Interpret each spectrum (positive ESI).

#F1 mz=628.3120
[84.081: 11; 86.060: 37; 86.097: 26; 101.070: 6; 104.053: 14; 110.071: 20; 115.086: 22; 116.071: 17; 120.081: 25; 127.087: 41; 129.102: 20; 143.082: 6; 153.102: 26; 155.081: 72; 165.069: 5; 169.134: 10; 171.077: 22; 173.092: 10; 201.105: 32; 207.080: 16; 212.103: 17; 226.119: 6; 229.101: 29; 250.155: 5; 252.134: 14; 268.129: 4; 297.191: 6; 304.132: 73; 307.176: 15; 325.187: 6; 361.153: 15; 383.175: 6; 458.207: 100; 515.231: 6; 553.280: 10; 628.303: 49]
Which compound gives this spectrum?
Small ions: 173.092 C7H13N2O3+, 169.134 C9H17N2O+, 155.081 C7H11N2O2+, 143.082 C6H11N2O2+, 129.102 C6H13N2O+, 127.087 C6H11N2O+, 120.081 C8H10N+, 116.071 C5H10NO2+, 115.086 C5H11N2O+, 110.071 C5H8N3+, 101.070 C4H9N2O+, 86.097 C5H12N+, 86.060 C4H8NO+, 84.081 C5H10N+. No formula scored well. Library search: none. RT = 2.0 min

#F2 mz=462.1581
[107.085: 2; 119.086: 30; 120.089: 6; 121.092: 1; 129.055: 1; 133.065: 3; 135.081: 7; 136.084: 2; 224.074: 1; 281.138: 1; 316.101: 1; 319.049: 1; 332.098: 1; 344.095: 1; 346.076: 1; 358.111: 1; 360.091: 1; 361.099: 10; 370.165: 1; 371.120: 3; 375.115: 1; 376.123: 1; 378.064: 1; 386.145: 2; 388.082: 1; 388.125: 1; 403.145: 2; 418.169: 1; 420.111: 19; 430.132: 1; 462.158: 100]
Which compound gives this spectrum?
Neutral losses: C3H6 to 420.111. Small ions: 135.081 C9H11O+, 119.086 C9H11+, 107.085 C8H11+. Candidate ion formulas, none certain: C26H25ClN3O3+, score 0.13. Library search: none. RT = 4.4 min

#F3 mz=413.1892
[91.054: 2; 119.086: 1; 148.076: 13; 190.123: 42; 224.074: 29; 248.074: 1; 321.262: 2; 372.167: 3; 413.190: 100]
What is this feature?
Ion formula probably C23H29N2O3S+. RT = 5.3 min.
Annotated peaks: 91.054 C7H7+ | 148.076 C9H10NO+ | 190.123 C12H16NO+ | 224.074 C11H14NO2S+ | 413.190 precursor
Structure candidates for C23H28N2O3S [M+H]+, most likely first: CC(C)C1=NCCc2cc(OC3CCN(c4ccc(S(C)(=O)=O)cc4)C3)ccc21 0.17 | none of these 0.83

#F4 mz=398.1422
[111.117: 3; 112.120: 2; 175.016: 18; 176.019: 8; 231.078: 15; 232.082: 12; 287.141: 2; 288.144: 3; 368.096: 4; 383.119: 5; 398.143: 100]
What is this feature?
Candidate ion formulas, none certain: C16H25NNaO9+, score 0.75. The first would be C16H25NO9 as [M+Na]+. Under C16H25NNaO9+: fragments: 368.096 C14H19NNaO9+, 288.144 C13H22NO6+, 232.082 C9H14NO6+, 111.117 C8H15+. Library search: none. RT = 6.1 min

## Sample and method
Species: Homo sapiens
Instrument: Q Exactive
Study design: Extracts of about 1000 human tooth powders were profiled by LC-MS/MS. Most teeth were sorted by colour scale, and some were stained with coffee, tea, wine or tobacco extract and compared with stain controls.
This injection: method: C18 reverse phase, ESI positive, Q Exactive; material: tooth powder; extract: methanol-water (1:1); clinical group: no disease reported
Project: phase2 1000 teeth
